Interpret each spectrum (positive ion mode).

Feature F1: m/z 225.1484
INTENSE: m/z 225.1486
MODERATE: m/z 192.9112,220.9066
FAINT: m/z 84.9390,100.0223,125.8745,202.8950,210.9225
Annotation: Reads as inorganic or metal-containing ion. Elutes at 288 s.

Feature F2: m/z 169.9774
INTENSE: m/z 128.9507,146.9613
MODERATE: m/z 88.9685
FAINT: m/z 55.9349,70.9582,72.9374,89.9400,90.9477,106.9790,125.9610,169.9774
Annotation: Reads as inorganic or metal-containing ion. Elutes at 288 s.

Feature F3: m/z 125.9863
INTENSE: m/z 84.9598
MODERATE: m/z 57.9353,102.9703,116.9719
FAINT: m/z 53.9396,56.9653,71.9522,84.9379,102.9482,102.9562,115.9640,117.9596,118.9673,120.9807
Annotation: Reads as inorganic or metal-containing ion. Elutes at 292 s.

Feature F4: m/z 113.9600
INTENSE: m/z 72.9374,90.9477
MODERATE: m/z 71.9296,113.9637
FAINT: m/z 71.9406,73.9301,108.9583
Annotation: Reads as inorganic or metal-containing ion. Elutes at 297 s.

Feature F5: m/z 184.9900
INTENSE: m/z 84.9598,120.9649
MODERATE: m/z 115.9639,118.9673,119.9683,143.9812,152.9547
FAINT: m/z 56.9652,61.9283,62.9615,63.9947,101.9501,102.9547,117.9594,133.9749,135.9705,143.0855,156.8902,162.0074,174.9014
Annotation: Reads as inorganic or metal-containing ion. Elutes at 299 s.

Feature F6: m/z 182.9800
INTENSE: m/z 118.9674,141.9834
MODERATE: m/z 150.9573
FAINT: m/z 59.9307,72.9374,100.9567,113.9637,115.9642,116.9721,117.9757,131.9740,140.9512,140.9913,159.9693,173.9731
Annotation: Reads as inorganic or metal-containing ion. Elutes at 299 s.

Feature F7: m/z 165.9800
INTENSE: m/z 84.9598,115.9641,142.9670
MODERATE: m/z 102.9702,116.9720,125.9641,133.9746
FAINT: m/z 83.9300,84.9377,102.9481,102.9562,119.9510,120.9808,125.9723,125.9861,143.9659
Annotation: Reads as inorganic or metal-containing ion. Elutes at 302 s.

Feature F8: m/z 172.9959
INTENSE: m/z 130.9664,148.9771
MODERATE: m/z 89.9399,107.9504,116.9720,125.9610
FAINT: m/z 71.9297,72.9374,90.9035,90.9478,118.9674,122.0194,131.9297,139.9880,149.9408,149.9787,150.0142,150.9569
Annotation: Reads as inorganic or metal-containing ion. Elutes at 302 s.

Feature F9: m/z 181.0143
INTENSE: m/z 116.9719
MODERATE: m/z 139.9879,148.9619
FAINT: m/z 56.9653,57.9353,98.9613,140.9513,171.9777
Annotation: Reads as inorganic or metal-containing ion. Elutes at 303 s.

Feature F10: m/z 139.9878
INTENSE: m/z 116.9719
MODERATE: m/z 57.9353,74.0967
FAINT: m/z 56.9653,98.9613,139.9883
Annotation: Reads as inorganic or metal-containing ion. This scan alone may not settle the call. Elutes at 304 s.

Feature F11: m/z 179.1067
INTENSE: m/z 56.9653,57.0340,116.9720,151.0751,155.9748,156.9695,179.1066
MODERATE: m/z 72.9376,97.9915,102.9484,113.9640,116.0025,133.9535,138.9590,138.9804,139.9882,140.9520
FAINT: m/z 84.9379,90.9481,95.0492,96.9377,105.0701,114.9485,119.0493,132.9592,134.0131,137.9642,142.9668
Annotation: Tentative composition C11H15O2+. Possibly formed in the source. Much of the strong signal is not assigned to this ion. Elutes at 305 s.

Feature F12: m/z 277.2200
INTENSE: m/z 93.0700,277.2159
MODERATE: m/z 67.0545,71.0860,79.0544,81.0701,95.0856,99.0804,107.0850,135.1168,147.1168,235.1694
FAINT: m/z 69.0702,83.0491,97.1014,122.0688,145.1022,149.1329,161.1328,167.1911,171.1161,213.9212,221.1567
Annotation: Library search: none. Tentative formulas, best first: C15H33O2S+ 0.09. Losses from the precursor: C4H8 to 221.1567. Low-mass fragments fit 71.0860 C5H11+, 69.0702 C5H9+, 67.0545 C5H7+. Elutes at 306 s.

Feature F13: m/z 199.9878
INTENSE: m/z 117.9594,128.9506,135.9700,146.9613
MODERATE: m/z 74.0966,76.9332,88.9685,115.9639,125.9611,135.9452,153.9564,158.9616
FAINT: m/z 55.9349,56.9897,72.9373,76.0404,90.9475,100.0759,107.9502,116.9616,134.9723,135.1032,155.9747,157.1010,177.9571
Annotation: Reads as inorganic or metal-containing ion. Elutes at 308 s.

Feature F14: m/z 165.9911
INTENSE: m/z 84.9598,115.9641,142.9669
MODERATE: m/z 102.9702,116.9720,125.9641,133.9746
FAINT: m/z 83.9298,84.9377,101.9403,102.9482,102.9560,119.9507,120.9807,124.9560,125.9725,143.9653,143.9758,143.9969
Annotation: Reads as inorganic or metal-containing ion. Elutes at 309 s.

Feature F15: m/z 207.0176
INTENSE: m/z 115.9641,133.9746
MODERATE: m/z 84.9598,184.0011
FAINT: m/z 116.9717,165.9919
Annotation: Reads as inorganic or metal-containing ion. Elutes at 310 s.

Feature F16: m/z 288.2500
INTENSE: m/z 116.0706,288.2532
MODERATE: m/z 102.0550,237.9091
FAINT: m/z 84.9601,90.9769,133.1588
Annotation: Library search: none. Formula: undetermined. Elutes at 310 s.

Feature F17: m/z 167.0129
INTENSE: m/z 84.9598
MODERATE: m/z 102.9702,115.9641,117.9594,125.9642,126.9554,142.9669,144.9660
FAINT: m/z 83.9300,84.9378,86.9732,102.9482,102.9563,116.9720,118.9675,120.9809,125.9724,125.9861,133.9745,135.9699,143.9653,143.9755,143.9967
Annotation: Reads as inorganic or metal-containing ion. Elutes at 313 s.

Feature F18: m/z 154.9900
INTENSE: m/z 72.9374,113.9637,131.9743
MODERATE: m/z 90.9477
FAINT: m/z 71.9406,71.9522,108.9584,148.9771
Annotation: Reads as inorganic or metal-containing ion. Elutes at 314 s.

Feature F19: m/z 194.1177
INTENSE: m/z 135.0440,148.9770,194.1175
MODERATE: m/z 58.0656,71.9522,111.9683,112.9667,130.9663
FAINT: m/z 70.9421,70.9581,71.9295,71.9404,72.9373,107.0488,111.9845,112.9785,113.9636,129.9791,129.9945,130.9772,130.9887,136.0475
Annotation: Tentatively (4-carboxyphenyl)methyl-trimethylazanium, C[N+](C)(C)Cc1ccc(C(=O)O)cc1 (C11H16NO2, [M]+). Elutes at 316 s.

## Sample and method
Species: Mus musculus
MS platform: Q Exactive
Preparation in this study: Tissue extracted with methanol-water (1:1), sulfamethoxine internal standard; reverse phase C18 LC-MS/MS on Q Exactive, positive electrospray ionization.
This injection: method: C18 reverse phase, positive ESI, Q Exactive; sex: female; extract: methanol-water (1:1); material: uterus
Study: ABX 3D Mouse Plates 17-21
Tags: Antibiotics, mouse models
